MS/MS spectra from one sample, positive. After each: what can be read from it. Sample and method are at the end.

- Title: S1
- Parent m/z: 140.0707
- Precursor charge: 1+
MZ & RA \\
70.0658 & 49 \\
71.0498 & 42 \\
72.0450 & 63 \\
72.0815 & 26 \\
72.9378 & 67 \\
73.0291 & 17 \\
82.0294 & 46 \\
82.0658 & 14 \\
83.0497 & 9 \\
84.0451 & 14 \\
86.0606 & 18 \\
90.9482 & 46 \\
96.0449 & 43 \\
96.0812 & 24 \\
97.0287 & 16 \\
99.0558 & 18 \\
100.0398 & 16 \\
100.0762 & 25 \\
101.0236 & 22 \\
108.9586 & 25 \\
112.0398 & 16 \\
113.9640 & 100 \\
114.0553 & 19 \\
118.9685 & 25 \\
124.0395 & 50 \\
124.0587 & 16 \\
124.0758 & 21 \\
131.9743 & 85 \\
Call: Tentative composition C7H10NO2+. Observed at 143 s.
Peak assignments: 124.0395 = C6H6NO2+; 114.0553 = C5H8NO2+; 112.0398 = C5H6NO2+; 100.0398 = C4H6NO2+; 97.0287 = C5H5O2+; 96.0812 = C6H10N+; 96.0449 = C5H6NO+; 86.0606 = C4H8NO+; 84.0451 = C4H6NO+; 83.0497 = C5H7O+; 82.0658 = C5H8N+; 82.0294 = C4H4NO+; 73.0291 = C3H5O2+; 72.0450 = C3H6NO+; 71.0498 = C4H7O+; 70.0658 = C4H8N+

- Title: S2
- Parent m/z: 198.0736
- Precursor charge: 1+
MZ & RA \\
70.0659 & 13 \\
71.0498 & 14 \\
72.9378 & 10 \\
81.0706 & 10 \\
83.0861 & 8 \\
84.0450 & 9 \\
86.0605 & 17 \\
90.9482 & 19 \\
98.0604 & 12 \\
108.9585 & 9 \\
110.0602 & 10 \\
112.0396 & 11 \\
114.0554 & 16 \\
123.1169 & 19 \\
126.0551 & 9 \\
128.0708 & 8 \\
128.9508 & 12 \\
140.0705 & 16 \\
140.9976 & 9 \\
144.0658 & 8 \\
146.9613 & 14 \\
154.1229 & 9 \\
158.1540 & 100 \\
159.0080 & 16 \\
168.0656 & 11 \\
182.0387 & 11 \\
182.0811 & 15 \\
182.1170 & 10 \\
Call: Tentative composition C7H13NNaO4+. This scan alone may not settle the call. Some main peaks are unassigned, so the spectrum may be mixed. Observed at 145 s.

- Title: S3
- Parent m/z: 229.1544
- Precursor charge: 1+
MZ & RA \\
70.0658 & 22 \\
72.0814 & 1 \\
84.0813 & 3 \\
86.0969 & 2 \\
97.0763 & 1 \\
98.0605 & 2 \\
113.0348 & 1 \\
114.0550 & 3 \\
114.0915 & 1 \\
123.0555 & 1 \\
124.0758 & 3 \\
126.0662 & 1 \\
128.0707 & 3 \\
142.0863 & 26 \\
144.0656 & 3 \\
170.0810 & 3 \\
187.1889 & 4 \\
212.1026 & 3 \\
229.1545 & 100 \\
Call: [M]+ of C11H21N2O3; best candidate, uncertain: Tmap, CC(C(=O)N1CCCC1C(=O)[O-])[N+](C)(C)C. Class: Carboxylic acids and derivatives. Observed at 146 s.
Possible structures for C11H20N2O3 [M]+ (probability): Tmap, CC(C(=O)N1CCCC1C(=O)[O-])[N+](C)(C)C: 67%; something else: 33%
Peak assignments: 229.1545 = C11H21N2O3+ precursor; 170.0810 = C8H12NO3+; 144.0656 = C6H10NO3+; 142.0863 = C7H12NO2+; 128.0707 = C6H10NO2+; 124.0758 = C7H10NO+; 123.0555 = C6H7N2O+; 114.0915 = C6H12NO+; 114.0550 = C5H8NO2+; 113.0348 = C4H5N2O2+; 98.0605 = C5H8NO+; 97.0763 = C5H9N2+; 86.0969 = C5H12N+; 84.0813 = C5H10N+; 72.0814 = C4H10N+; 70.0658 = C4H8N+

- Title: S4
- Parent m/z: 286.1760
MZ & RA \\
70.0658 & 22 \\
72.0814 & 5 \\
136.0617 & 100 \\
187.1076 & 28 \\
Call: Likely formula C13H23N3O4 ([M+H]+, ion C13H24N3O4+). Observed at 147 s.

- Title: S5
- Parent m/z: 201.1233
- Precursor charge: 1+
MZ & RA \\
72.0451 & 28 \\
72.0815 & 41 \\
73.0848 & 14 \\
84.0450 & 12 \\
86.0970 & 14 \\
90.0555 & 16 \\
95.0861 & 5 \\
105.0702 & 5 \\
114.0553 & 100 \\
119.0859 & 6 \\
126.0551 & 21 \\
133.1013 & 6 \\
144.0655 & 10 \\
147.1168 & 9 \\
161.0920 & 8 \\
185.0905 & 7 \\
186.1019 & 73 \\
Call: Tentative composition C9H17N2O3+. Observed at 148 s.
Peak assignments: 161.0920 = C6H13N2O3+; 144.0655 = C6H10NO3+; 126.0551 = C6H8NO2+; 114.0553 = C5H8NO2+; 105.0702 = C8H9+; 95.0861 = C7H11+; 90.0555 = C3H8NO2+; 86.0970 = C5H12N+; 84.0450 = C4H6NO+; 72.0815 = C4H10N+; 72.0451 = C3H6NO+

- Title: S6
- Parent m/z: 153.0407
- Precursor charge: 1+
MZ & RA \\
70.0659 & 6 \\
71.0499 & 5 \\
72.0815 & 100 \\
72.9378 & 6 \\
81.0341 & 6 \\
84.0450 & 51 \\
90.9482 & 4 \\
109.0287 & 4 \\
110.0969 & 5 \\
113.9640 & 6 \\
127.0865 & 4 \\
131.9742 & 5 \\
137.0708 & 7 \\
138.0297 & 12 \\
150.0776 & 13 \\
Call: Tentative composition C5H5N4O2+. This scan alone may not settle the call. Some main peaks are unassigned, so the spectrum may be mixed. Observed at 151 s.

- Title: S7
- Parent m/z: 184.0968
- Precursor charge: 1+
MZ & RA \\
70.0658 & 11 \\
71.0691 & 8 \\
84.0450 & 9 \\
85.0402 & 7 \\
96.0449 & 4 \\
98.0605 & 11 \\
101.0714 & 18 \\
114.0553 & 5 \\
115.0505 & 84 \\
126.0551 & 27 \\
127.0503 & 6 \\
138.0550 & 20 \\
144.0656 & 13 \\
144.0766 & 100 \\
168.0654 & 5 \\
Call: Composition C9H14NO3+; not identified further. Another ion of the same compound would help confirm this. Observed at 151 s.

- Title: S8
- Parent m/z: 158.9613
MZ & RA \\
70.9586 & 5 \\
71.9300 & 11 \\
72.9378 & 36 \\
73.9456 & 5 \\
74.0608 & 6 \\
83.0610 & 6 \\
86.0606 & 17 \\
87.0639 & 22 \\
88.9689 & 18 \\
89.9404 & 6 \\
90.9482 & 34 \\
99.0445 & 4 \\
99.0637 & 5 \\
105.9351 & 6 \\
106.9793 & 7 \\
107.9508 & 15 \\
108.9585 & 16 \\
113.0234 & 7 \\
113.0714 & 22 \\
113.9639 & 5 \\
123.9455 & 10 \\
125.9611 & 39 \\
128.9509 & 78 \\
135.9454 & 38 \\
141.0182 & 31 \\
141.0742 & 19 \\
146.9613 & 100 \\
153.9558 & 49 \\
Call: Likely inorganic or metal-containing ion. Observed at 154 s.

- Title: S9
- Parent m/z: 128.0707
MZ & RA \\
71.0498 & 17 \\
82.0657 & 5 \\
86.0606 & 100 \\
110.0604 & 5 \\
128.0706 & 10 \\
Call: Composition C6H10NO2+; not identified further. This scan alone may not settle the call. Observed at 155 s.
Peak assignments: 128.0706 = C6H10NO2+ precursor; 110.0604 = C6H8NO+; 86.0606 = C4H8NO+; 82.0657 = C5H8N+; 71.0498 = C4H7O+

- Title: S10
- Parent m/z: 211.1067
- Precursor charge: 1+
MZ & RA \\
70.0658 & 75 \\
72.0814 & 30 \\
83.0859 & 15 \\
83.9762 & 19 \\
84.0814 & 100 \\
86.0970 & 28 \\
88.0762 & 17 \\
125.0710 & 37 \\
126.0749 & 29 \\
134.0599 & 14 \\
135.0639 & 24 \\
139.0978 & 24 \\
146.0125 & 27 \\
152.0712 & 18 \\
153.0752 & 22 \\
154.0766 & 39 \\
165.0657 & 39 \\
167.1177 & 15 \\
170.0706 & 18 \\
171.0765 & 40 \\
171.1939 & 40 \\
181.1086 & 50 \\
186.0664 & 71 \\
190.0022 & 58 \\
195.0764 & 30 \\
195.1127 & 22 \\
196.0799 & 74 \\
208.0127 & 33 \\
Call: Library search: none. Formula: undetermined. Precursor loses CO2 to 167.1177, C2H6O to 165.0657. Fragments with one fitting formula: 171.0765 C7H11N2O3+, 167.1177 C9H15N2O+, 165.0657 C8H9N2O2+, 152.0712 C8H10NO2+, 139.0978 C6H11N4+, 134.0599 C8H8NO+, 125.0710 C6H9N2O+, 88.0762 C4H10NO+, 86.0970 C5H12N+, 84.0814 C5H10N+, 83.0859 C6H11+. Observed at 156 s.

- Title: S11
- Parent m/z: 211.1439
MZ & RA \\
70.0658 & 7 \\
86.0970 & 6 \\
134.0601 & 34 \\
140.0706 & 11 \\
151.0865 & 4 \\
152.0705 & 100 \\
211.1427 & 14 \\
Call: [M+H]+ of C11H18N2O2; a weak lead is Cyclo(proline-leucine), CC(C)CC1NC(=O)C2CCCN2C1=O or something close to it. Class: Carboxylic acids and derivatives. Observed at 156 s.
Possible structures for C11H18N2O2 [M+H]+ (probability): Cyclo(proline-leucine), CC(C)CC1NC(=O)C2CCCN2C1=O: 36%; something else: 64%
Peak assignments: 211.1427 = C11H19N2O2+ precursor; 152.0705 = C8H10NO2+; 151.0865 = C8H11N2O+; 140.0706 = C7H10NO2+; 134.0601 = C8H8NO+; 86.0970 = C5H12N+; 70.0658 = C4H8N+

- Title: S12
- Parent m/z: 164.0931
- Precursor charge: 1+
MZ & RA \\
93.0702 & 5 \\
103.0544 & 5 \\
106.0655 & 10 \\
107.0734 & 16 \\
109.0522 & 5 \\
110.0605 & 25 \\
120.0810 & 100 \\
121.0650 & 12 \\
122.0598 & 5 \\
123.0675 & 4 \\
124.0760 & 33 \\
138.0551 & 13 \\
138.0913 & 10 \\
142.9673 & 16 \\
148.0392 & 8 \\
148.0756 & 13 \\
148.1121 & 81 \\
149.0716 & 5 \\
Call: Composition C7H10N5+; not identified further. This scan alone may not settle the call. Some main peaks are unassigned, so the spectrum may be mixed. Observed at 157 s.

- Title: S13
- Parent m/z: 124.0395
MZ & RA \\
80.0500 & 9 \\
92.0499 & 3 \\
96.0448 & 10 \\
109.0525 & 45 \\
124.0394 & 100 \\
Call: Tentative composition C6H6NO2+. This scan alone may not settle the call. Observed at 158 s.

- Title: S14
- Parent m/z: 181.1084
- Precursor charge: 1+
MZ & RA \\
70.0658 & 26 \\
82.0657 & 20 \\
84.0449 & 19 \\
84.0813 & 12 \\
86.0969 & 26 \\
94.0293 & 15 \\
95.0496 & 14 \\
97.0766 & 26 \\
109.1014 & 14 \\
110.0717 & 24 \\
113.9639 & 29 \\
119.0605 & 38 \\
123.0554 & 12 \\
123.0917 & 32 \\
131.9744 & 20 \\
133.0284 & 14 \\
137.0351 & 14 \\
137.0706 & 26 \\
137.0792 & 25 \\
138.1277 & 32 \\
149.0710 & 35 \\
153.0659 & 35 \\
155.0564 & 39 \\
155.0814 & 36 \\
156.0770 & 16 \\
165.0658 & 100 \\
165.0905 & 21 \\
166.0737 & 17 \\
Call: Composition C8H13N4O+; not identified further. This scan alone may not settle the call. Some main peaks are unassigned, so the spectrum may be mixed. Observed at 158 s.

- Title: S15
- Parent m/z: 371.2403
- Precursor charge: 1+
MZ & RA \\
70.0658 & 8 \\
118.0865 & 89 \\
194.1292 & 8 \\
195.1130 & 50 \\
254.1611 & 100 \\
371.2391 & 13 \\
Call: [M+H]+ of C16H30N6O4; a weak lead is Arg-Val-Pro, CC(C)C(NC(=O)C(N)CCCN=C(N)N)C(=O)N1CCCC1C(=O)O or something close to it. Class: Carboxylic acids and derivatives. This scan alone may not settle the call. Observed at 159 s.
Possible structures for C16H30N6O4 [M+H]+ (probability): Arg-Val-Pro, CC(C)C(NC(=O)C(N)CCCN=C(N)N)C(=O)N1CCCC1C(=O)O: 65%; something else: 35%
Peak assignments: 371.2391 = C16H31N6O4+ precursor; 254.1611 = C11H20N5O2+; 195.1130 = C10H15N2O2+; 194.1292 = C10H16N3O+; 118.0865 = C5H12NO2+; 70.0658 = C4H8N+

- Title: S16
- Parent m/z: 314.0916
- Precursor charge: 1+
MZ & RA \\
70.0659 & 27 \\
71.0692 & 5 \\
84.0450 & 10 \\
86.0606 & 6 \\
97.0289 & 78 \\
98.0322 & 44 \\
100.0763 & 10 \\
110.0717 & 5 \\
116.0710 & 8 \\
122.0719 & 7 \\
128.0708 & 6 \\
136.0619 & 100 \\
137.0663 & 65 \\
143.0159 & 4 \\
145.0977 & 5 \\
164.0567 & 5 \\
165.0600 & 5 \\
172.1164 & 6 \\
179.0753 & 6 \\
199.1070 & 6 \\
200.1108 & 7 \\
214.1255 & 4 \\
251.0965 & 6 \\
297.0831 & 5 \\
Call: [M+H]+ of C11H15N5O4S; a weak lead is 5'-Deoxy-5'-(methylsulfinyl)adenosine, C[S+]([O-])CC1OC(n2cnc3c(N)ncnc32)C(O)C1O or something close to it. Class: 5'-deoxyribonucleosides. Observed at 160 s.
Possible structures for C11H15N5O4S [M+H]+ (probability): 5'-Deoxy-5'-(methylsulfinyl)adenosine, C[S+]([O-])CC1OC(n2cnc3c(N)ncnc32)C(O)C1O: 35%; something else: 65%
Peak assignments: 164.0567 = C6H6N5O+; 145.0977 = C6H13N2O2+; 143.0159 = C6H7O2S+; 136.0619 = C5H6N5+; 128.0708 = C6H10NO2+; 122.0719 = C6H8N3+; 116.0710 = C5H10NO2+; 110.0717 = C5H8N3+; 100.0763 = C5H10NO+; 97.0289 = C5H5O2+; 86.0606 = C4H8NO+; 84.0450 = C4H6NO+; 70.0659 = C4H8N+

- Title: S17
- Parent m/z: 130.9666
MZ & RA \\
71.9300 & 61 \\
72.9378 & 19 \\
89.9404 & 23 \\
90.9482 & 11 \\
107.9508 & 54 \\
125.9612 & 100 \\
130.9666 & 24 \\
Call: Likely inorganic or metal-containing ion. Observed at 160 s.

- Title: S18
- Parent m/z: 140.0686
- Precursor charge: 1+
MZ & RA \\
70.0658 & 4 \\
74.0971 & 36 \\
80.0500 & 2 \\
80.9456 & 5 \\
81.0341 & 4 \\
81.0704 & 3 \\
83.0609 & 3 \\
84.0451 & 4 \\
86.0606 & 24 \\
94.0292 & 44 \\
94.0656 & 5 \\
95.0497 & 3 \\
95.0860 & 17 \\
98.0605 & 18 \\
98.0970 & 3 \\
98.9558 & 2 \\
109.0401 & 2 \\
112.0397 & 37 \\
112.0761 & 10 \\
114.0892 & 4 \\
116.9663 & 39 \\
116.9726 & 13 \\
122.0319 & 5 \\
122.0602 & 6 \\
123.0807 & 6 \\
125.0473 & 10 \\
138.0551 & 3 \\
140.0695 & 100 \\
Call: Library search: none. Formula: undetermined. Fragments with one fitting formula: 98.0605 C5H8NO+, 94.0292 C5H4NO+, 86.0606 C4H8NO+, 83.0609 C4H7N2+. Observed at 161 s.

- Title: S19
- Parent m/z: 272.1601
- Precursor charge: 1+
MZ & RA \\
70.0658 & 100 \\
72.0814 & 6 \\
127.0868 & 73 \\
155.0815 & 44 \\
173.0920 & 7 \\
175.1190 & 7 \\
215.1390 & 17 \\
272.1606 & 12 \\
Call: [M+H]+ of C12H21N3O4; a weak lead is Gly-Pro-Val, CC(C)C(NC(=O)C1CCCN1C(=O)CN)C(=O)O or something close to it. Observed at 162 s.
Possible structures for C12H21N3O4 [M+H]+ (probability): Gly-Pro-Val, CC(C)C(NC(=O)C1CCCN1C(=O)CN)C(=O)O: 68%; something else: 32%
Peak assignments: 272.1606 = C12H22N3O4+ precursor; 215.1390 = C10H19N2O3+; 173.0920 = C7H13N2O3+; 155.0815 = C7H11N2O2+; 127.0868 = C6H11N2O+; 72.0814 = C4H10N+; 70.0658 = C4H8N+

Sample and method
Organism: Streptomyces scabies
Acquired on: Q Exactive
Extract: methanol
Genotype: knockout
Medium: OBA
Title: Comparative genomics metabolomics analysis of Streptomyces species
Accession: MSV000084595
